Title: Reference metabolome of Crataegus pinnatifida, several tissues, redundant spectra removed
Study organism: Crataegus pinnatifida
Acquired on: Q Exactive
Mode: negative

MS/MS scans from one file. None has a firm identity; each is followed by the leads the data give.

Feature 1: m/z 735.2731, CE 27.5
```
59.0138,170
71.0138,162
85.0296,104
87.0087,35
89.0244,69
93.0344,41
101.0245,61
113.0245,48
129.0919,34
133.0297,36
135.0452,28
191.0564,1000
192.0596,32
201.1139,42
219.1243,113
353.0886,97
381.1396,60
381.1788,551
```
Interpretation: Small ions: 101.0245 C4H5O3-, 89.0244 C3H5O3-, 85.0296 C4H5O2-, 71.0138 C3H3O2-, 59.0138 C2H3O2-. No formula scored well. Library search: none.

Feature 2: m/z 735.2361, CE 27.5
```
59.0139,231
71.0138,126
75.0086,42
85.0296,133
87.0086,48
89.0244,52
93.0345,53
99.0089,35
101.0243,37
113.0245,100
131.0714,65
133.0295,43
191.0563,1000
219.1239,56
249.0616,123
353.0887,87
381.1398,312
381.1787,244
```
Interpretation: Small ions: 131.0714 C6H11O3-, 113.0245 C5H5O3-, 85.0296 C4H5O2-, 71.0138 C3H3O2-, 59.0139 C2H3O2-. Tentative formulas, best first: C31H43O20- (score 0.72, explains 92%). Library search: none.

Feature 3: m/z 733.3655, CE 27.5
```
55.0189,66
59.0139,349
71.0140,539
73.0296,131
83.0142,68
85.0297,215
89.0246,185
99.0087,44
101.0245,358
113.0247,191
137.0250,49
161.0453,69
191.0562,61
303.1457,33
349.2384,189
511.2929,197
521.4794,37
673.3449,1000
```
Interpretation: Losses from the precursor: C2H4O2 to 673.3449. Ion formula probably C35H57O16-.
Possible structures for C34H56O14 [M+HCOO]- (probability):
- 11% Satosporin A, CC1CC(C)C2C(C1)C(=O)C(C)C1C(C)CC(C)C(C(C)OC3OC(CO)C(O)C(OC4OC(CO)C(O)C(O)C4O)C3O)OC(=O)C12
- 89% something else

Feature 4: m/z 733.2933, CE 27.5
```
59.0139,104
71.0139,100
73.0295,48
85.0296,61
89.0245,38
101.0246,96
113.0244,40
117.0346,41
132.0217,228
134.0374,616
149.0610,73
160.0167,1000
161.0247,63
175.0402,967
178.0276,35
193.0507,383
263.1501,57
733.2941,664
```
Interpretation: Small ions: 101.0246 C4H5O3-, 85.0296 C4H5O2-, 71.0139 C3H3O2-, 59.0139 C2H3O2-. Tentative formulas, best first: C33H49O18- (score 0.65, explains 100%). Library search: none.

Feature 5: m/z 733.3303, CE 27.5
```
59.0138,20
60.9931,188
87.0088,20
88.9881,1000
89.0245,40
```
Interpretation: Tentative formulas, best first: C34H53O17- (score 0.51, explains 95%). The first would be C34H54O17 as [M-H]-. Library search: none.

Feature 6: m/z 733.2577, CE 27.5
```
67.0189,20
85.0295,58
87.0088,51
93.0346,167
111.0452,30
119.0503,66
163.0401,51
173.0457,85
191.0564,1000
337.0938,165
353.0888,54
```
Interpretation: Small ions: 173.0457 C7H9O5-, 93.0346 C6H5O-, 87.0088 C3H3O3-, 85.0295 C4H5O2-. Tentative formulas, best first: C32H45O19- (score 0.46, explains 97%). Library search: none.

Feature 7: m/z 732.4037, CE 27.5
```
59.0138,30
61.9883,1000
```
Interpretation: Tentative formulas, best first: C32H62NO17- (score 0.53, explains 100%). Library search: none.

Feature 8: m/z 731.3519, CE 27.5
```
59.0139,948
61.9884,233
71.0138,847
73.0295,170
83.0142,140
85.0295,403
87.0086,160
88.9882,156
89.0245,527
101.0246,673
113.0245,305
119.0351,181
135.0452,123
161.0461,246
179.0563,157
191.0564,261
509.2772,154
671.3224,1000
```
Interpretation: Composition C35H55O16-; not identified further.

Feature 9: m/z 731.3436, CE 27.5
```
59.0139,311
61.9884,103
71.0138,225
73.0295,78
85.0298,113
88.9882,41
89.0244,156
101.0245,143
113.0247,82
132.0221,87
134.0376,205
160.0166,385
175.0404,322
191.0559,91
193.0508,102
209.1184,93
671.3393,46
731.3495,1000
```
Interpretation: Small ions: 101.0245 C4H5O3-, 89.0244 C3H5O3-, 85.0298 C4H5O2-, 71.0138 C3H3O2-, 59.0139 C2H3O2-. Tentative formulas, best first: C42H51O11- (score 0.70, explains 89%). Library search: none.

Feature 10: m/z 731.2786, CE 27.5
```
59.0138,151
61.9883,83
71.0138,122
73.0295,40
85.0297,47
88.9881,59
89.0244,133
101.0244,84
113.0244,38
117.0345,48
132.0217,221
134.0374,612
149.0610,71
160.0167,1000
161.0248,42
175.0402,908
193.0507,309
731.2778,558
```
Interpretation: Small ions: 101.0244 C4H5O3-, 89.0244 C3H5O3-, 71.0138 C3H3O2-, 59.0138 C2H3O2-. Tentative formulas, best first: C33H47O18- (score 0.27, explains 96%). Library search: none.

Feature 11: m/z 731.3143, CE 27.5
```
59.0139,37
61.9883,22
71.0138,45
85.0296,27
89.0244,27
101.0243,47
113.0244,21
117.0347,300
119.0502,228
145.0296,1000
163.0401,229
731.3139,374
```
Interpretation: Tentative formulas, best first: C34H51O17- (score 0.48, explains 97%). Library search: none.

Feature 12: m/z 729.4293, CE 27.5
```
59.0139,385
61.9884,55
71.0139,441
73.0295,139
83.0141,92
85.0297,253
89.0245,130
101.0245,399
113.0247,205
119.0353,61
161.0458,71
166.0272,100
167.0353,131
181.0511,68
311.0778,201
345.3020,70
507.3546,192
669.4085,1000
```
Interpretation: Losses from the precursor: C2H4O2 to 669.4085. Small ions: 113.0247 C5H5O3-, 101.0245 C4H5O3-, 85.0297 C4H5O2-, 71.0139 C3H3O2-, 59.0139 C2H3O2-. Tentative formulas, best first: C35H61N4O12- (score 0.57, explains 100%). The first would be C35H62N4O12 as [M-H]-. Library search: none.

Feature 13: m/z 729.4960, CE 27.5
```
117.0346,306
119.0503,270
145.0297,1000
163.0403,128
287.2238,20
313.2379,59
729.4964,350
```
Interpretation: Tentative formulas, best first: C43H69O9- (score 0.38, explains 80%). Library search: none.

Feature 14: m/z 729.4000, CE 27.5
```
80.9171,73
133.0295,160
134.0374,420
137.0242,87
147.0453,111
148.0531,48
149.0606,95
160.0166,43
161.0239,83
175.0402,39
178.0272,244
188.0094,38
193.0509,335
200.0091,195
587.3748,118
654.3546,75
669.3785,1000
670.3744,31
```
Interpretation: Losses from the precursor: C2H4O2 to 669.3785. Ion formula probably C44H57O9-.

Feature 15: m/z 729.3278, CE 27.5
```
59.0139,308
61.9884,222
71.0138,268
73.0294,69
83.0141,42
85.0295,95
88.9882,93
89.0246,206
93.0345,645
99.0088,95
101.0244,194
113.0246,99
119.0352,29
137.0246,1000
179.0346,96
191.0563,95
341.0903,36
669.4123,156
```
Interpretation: Small ions: 101.0244 C4H5O3-, 93.0345 C6H5O-, 89.0246 C3H5O3-, 71.0138 C3H3O2-, 59.0139 C2H3O2-. Tentative formulas, best first: C42H49O11- (score 0.68, explains 86%). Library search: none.
